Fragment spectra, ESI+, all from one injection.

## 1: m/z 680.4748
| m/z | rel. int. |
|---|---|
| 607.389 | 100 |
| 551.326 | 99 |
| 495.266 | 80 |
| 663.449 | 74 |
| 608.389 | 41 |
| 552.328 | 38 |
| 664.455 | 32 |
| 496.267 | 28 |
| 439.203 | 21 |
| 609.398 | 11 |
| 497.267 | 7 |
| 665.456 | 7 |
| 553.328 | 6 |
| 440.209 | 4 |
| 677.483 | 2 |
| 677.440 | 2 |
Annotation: Likely Tris(2,4-di-tert-butylphenyl)phosphate, CC(C)(C)c1ccc(OP(=O)(Oc2ccc(C(C)(C)C)cc2C(C)(C)C)Oc2ccc(C(C)(C)C)cc2C(C)(C)C)c(C(C)(C)C)c1 (C42H63O4P, [M+NH4]+). RT = 10.4 min.
Candidates for C42H63O4P [M+NH4]+, with the chance of each: Tris(2,4-di-tert-butylphenyl)phosphate, CC(C)(C)c1ccc(OP(=O)(Oc2ccc(C(C)(C)C)cc2C(C)(C)C)Oc2ccc(C(C)(C)C)cc2C(C)(C)C)c(C(C)(C)C)c1 0.80; something else 0.20
Peak formulas, by exact mass: 439.203 C26H32O4P+; 495.266 C30H40O4P+; 551.326 C34H48O4P+; 607.389 C38H56O4P+ (loss of C4H11N); 663.449 C42H64O4P+ (loss of NH3); 664.455 C42H65O4P+•

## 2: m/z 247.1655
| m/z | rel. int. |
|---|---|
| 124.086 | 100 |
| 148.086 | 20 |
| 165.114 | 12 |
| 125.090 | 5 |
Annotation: Best ion formula, uncertain: C12H19N6+. RT = 10.8 min.
Peak formulas, by exact mass: 124.086 C6H10N3+; 148.086 C8H10N3+ (loss of C4H9N3)

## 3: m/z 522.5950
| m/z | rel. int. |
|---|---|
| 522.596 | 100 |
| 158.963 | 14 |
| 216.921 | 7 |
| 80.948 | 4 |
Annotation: Reads as inorganic or metal-containing ion. RT = 11.9 min

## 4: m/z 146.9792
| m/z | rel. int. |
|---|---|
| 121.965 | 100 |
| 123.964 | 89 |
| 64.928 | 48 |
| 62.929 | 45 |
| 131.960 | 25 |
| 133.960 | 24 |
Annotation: Reads as inorganic or metal-containing ion. RT = 12.2 min

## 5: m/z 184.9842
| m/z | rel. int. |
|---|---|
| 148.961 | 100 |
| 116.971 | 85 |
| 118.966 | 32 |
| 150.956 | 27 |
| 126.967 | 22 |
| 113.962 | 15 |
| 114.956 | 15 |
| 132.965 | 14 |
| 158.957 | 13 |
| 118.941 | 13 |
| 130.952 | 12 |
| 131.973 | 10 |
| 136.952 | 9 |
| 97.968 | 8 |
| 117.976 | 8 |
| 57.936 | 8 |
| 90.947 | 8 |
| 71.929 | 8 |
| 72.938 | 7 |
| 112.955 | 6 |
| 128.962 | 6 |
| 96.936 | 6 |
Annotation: Reads as inorganic or metal-containing ion. RT = 12.2 min

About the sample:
Species: Homo sapiens
MS platform: impact
This injection: clinical group: inflammatory bowel disease; material: intestinal biopsy
Tags: IBD, Biopsy, GNPS, metabolomics
Accession: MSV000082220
